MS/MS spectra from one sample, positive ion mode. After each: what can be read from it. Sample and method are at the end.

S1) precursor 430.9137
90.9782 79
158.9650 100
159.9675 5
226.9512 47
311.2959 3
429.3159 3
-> Reads as inorganic or metal-containing ion. Observed at 790 s.

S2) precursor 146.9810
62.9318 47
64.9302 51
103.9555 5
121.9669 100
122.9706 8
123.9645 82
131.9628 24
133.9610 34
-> Reads as inorganic or metal-containing ion. Observed at 693 s.

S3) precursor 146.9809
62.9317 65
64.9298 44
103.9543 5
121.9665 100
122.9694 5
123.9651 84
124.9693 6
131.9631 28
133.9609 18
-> Reads as inorganic or metal-containing ion. Observed at 661 s.

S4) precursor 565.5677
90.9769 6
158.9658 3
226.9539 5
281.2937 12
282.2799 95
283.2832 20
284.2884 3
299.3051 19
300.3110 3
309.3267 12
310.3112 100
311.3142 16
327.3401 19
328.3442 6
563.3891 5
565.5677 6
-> Tentative composition C36H73N2O2+. This spectrum alone may not be enough to confirm it. Observed at 786 s.
Fragment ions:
  282.2799 = C18H36NO+
  309.3267 = C20H41N2+
  310.3112 = C20H40NO+
  327.3401 = C20H43N2O+
  565.5677 = C36H73N2O2+ precursor
Structure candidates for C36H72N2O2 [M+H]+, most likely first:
  N-[2-(hexadecanoylamino)ethyl]octadecanamide, CCCCCCCCCCCCCCCCCC(=O)NCCNC(=O)CCCCCCCCCCCCCCC: 0.11
  CCCCCCCCCCCCCCCC(=O)NCCN(CC)C(=O)CCCCCCCCCCCCCCC (in silico): 0.05
  not listed: 0.84

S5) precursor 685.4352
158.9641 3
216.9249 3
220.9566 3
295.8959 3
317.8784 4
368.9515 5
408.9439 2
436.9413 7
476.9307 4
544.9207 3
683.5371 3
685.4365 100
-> Tentative composition C42H63NaO4P+. Another ion of the same compound would help confirm this. Observed at 701 s.

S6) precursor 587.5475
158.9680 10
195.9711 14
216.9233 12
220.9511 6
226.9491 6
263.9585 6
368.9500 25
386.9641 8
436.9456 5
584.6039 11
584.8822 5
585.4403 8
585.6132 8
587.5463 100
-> Reads as inorganic or metal-containing ion. Observed at 685 s.

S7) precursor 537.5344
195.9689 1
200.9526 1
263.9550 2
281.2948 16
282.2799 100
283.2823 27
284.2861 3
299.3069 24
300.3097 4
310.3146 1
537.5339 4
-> Tentatively N-[2-(hexadecanoylamino)ethyl]hexadecanamide, CCCCCCCCCCCCCCCC(=O)NCCNC(=O)CCCCCCCCCCCCCCC or a related isomer (C34H68N2O2, [M+H]+). Class: Fatty Acyls. Observed at 716 s.
Fragment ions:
  281.2948 = C18H37N2+
  282.2799 = C18H36NO+
  299.3069 = C18H39N2O+
  537.5339 = C34H69N2O2+ precursor
Structure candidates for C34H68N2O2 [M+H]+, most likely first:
  N-[2-(hexadecanoylamino)ethyl]hexadecanamide, CCCCCCCCCCCCCCCC(=O)NCCNC(=O)CCCCCCCCCCCCCCC: 0.68
  not listed: 0.32

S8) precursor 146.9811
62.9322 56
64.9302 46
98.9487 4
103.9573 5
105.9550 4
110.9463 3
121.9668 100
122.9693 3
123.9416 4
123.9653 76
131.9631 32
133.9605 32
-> Reads as inorganic or metal-containing ion. Observed at 727 s.

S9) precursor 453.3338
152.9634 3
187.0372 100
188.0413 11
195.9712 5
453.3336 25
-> Tentative composition C28H46NaO3+. Another ion of the same compound would help confirm this. Observed at 640 s.
Fragment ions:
  187.0372 = C9H8NaO3+
  453.3336 = C28H46NaO3+ precursor

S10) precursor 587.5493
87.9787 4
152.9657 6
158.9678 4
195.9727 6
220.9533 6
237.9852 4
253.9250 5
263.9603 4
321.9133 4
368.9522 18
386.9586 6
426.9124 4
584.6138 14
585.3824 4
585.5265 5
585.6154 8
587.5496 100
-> Tentative composition C36H72N2NaO2+. Another ion of the same compound would help confirm this. Observed at 722 s.

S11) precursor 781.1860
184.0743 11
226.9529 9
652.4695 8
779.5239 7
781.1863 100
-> Reads as siloxane background ion. This scan alone may not settle the call. Observed at 629 s.

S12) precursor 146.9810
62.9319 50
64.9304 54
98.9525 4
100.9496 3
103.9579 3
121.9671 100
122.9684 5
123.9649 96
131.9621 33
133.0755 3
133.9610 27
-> Reads as inorganic or metal-containing ion. Observed at 788 s.

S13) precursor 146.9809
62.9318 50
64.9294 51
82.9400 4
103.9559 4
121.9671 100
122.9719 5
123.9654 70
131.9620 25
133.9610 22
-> Reads as inorganic or metal-containing ion. Observed at 757 s.

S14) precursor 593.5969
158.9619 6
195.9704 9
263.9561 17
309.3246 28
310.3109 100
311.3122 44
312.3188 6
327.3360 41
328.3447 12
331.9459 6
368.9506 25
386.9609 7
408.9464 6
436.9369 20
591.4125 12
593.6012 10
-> Likely CCCCCCCCCCCCCCCCCC(=O)NCCNC(=O)CCCCCCCCCCCCCCCCC or a close isomer (C38H76N2O2, [M+H]+). Observed at 713 s.

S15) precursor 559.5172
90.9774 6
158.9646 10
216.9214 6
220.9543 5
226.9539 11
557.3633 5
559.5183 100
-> Reads as inorganic or metal-containing ion. Observed at 709 s.

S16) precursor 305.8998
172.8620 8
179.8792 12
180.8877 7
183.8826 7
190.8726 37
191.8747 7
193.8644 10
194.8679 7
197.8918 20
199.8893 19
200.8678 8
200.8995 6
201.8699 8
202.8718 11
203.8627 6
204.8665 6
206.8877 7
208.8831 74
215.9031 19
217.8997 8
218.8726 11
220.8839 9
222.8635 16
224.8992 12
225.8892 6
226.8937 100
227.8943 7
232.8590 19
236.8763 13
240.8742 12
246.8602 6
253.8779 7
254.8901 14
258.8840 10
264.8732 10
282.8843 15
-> Reads as inorganic or metal-containing ion. Observed at 793 s.

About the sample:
Source given for the study: food metagenome
MS platform: maXis
Sample metadata: extract: ethanol; method: C18 RP-UHPLC, Bruker maXis Impact Q-TOF, positive mode LC-MS/MS; material: food and beverage
Dataset: Global Foodomics dataset 3500
Accession: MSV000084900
